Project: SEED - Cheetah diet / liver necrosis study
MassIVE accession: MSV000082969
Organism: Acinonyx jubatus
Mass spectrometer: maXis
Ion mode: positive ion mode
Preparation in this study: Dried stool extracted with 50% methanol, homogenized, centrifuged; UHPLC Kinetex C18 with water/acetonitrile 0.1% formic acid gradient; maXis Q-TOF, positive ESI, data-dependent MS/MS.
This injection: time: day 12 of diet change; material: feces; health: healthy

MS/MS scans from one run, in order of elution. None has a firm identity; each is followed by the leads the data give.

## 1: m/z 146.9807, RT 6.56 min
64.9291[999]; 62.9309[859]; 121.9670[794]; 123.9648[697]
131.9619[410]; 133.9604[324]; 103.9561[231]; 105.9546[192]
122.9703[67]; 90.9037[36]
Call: Reads as inorganic or metal-containing ion. Estimated probability 0.80.

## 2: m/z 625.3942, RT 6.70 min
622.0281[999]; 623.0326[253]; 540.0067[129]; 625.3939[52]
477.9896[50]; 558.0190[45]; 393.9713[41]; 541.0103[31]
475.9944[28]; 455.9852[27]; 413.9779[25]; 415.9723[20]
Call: Tentative composition C34H57O10+. The call may need more than this one scan. Some main peaks are unassigned, so the spectrum may be mixed.

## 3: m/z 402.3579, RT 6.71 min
283.2641[999] C18H35O2+ loss of C5H13NO2; 115.9597[504]; 133.9710[239]; 284.2676[218]
113.9644[67]; 375.9566[59]; 311.2932[57]; 373.9582[56]
125.9507[56]; 308.9735[56]; 74.9352[55]; 402.3576[55] precursor
190.1728[54]; 397.9658[53]; 151.9803[52]; 393.9729[52]
Call: Tentative composition C23H48NO4+. Estimated probability 0.69.
Possible structures (probability): 2-hexadecanoyloxyethyl-bis(2-hydroxyethyl)-methylazanium, CCCCCCCCCCCCCCCC(=O)OCC[N+](C)(CCO)CCO as [M]+ 0.24 | 2-[2-[2-(methylamino)ethoxy]ethoxy]ethyl hexadecanoate, CCCCCCCCCCCCCCCC(=O)OCCOCCOCCNC as [M+H]+ 0.05 | not listed 0.71

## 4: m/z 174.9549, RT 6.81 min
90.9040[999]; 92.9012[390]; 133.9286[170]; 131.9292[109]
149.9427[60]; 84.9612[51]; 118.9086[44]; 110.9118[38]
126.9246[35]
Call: Reads as inorganic or metal-containing ion. Estimated probability 0.80.

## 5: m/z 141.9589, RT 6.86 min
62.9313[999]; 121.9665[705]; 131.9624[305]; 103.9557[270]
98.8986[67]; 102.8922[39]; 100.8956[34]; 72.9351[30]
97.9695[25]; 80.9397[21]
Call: Reads as inorganic or metal-containing ion. Estimated probability 0.80.

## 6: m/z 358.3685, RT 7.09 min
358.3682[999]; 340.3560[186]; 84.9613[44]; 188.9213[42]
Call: Tentative composition C22H48NO2+.

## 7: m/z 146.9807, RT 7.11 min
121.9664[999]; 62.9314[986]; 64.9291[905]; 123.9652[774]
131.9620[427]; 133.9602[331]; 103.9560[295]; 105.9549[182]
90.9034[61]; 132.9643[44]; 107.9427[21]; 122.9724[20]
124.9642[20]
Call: Reads as inorganic or metal-containing ion. Estimated probability 0.80.

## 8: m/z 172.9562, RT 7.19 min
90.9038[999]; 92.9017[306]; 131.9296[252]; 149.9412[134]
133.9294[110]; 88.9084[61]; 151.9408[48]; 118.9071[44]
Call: Reads as inorganic or metal-containing ion. Estimated probability 0.80.

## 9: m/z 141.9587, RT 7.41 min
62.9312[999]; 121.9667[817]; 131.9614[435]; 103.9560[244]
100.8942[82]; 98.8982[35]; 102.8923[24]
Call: Reads as inorganic or metal-containing ion. Estimated probability 0.80.

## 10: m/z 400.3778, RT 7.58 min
311.2945[999] C20H39O2+ loss of C4H11NO; 312.2980[189]; 115.9622[138]; 313.3026[92]
400.3779[92] precursor; 117.9602[74]; 133.9710[63]; 121.9579[54]
128.9643[49]; 126.9547[43]; 143.9212[43]
Call: Composition C24H50NO3+; not identified further. A better scan would help confirm this. Estimated probability 0.94.

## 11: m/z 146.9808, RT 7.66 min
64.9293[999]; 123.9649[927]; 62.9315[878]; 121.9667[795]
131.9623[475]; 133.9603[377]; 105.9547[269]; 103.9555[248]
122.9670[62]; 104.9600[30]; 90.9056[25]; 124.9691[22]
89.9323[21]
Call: Reads as inorganic or metal-containing ion. Estimated probability 0.80.

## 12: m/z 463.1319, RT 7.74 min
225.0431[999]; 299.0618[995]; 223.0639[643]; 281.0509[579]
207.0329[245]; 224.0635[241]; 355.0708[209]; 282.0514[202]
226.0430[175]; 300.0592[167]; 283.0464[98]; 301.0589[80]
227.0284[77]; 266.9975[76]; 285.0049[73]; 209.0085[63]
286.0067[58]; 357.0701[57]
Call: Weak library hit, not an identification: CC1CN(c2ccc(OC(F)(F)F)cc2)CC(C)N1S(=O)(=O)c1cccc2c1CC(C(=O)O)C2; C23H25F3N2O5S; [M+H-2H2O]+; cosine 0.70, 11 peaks. No formula scored well.

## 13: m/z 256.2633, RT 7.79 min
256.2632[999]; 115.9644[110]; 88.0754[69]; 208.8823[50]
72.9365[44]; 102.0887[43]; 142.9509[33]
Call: Tentative composition C16H34NO+.

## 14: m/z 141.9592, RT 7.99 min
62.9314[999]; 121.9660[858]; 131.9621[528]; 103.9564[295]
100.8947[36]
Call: Reads as inorganic or metal-containing ion. Estimated probability 0.80.

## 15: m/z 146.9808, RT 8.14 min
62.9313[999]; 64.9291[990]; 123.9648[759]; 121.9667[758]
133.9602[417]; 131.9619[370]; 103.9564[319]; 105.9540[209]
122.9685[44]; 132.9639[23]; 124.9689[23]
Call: Reads as inorganic or metal-containing ion. Estimated probability 0.80.

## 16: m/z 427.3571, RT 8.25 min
165.0906[999] C10H13O2+; 149.0984[153]; 191.1078[128] C12H15O2+; 166.0966[109]
205.1200[97]; 177.0912[82] C11H13O2+; 163.1131[81] C11H15O+; 189.0902[66]
231.1361[59]; 203.1074[58] C13H15O2+; 215.8897[50]; 217.1219[46] C14H17O2+
189.1286[44] C13H17O+; 175.1126[42] C12H15O+; 187.1102[42]; 135.0829[41]
233.1593[40]; 427.3560[39] precursor
Call: Likely formula C29H46O2 ([M+H]+, ion C29H47O2+). Likely class: Prenol lipids. A better scan would help confirm this. Estimated probability 0.70.
Possible structures for C29H46O2 [M+H]+ (probability): CC(C)=CCCC(C)=CCCC(C)CCCC1(C)CCc2c(C)c(O)c(C)c(C)c2O1 0.30 | CC(C)=CCCC(C)=CCCC(C)=CCCC(C)CCc1c(C)c(O)c(C)c(C)c1O 0.05 | not listed 0.65

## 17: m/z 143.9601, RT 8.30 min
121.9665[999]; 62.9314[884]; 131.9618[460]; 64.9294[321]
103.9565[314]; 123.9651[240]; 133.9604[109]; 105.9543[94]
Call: Reads as inorganic or metal-containing ion. Estimated probability 0.80.

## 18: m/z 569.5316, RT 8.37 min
569.5285[999] precursor; 551.5189[142] C39H67O+ loss of H2O; 552.5211[55]; 317.2486[47] C21H33O2+
103.0596[45]; 295.2807[44]; 113.0794[42]
Call: Tentative composition C39H69O2+. A better scan would help confirm this. Estimated probability 0.72.
Possible structures for C39H68O2 [M+H]+ (probability): CCCCC=CCC=CCC=CCCCCC1(CCCCCCCCC=CCC=CCCCCC)OC(C)C(C)O1 0.16 | CCC(O)CC(C)=C(C)CCC(C)CCCC(C)CCCC=C(C)C=CC=C(C)C=CC1C(C)CC(O)CC1(C)C 0.07 | CCCCCC=CCC=CCCCCCCC1(CCCCCCC=CCC=CCCCCC)OC2CC(C)CC2O1 0.04 | not listed 0.73

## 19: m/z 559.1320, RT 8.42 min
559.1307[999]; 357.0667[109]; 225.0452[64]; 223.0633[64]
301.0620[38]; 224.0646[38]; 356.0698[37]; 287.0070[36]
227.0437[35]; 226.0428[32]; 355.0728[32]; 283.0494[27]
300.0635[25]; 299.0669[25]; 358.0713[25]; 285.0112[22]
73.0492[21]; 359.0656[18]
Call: Reads as siloxane background ion. A better scan would help confirm this. Estimated probability 0.93.

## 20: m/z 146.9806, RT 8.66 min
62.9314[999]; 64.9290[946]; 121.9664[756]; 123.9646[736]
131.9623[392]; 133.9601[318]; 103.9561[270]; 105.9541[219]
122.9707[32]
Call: Reads as inorganic or metal-containing ion. Estimated probability 0.80.

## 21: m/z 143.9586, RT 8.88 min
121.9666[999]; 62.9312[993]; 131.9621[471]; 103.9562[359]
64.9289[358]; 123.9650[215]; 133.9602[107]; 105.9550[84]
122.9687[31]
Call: Reads as inorganic or metal-containing ion. Estimated probability 0.80.

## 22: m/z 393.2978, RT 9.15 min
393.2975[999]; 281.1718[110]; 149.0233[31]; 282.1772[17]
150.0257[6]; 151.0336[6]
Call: Composition C22H42NaO4+; not identified further.

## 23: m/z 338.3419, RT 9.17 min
135.1166[999] C10H15+; 338.3414[967] precursor; 97.1016[917] C7H13+; 121.1017[735] C9H13+
149.1326[690] C11H17+ loss of C11H27NO; 114.0919[680] C6H12NO+; 83.0858[564] C6H11+; 95.0859[545] C7H11+
100.0761[542] C5H10NO+; 139.1122[533] C9H15O+ loss of C13H29N; 163.1488[526] C12H19+ loss of C10H25NO; 107.0865[505] C8H11+
111.1170[486] C8H15+; 303.3036[476]; 111.0816[461] C7H11O+; 321.3158[453] C22H41O+ loss of NH3
128.1070[422] C7H14NO+; 97.0658[415] C6H9O+
Call: A weak lead: FA 22:1 amide, C22H43NO, [M+H]+. Estimated probability 0.50.

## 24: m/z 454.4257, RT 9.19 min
270.3153[999] C18H40N+ loss of C10H16O3; 166.1220[685]; 138.1276[672] C9H16N+; 184.1332[497] C10H18NO2+
408.4218[264] C27H54NO+ loss of CH2O2; 436.4158[239] C28H54NO2+ loss of H2O; 271.3198[234]; 268.2995[191]
121.1003[95]; 114.0918[89] C6H12NO+; 409.4259[81]; 437.4175[80]
167.1276[58]; 139.1318[56]; 85.1012[52] C6H13+; 269.3087[45]
185.1364[36]; 93.0678[32]
Call: [M+H]+ of C28H55NO3; a weak lead is 10-(octadecylamino)-10-oxodecanoic acid, CCCCCCCCCCCCCCCCCCNC(=O)CCCCCCCCC(=O)O or something close to it. Likely class: Fatty Acyls. Estimated probability 0.69.
Possible structures for C28H55NO3 [M+H]+ (probability): 10-(octadecylamino)-10-oxodecanoic acid, CCCCCCCCCCCCCCCCCCNC(=O)CCCCCCCCC(=O)O 0.69 | not listed 0.31

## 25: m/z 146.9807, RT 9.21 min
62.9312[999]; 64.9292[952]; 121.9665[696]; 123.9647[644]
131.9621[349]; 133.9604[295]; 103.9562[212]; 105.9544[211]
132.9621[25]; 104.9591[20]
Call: Reads as inorganic or metal-containing ion. Estimated probability 0.80.
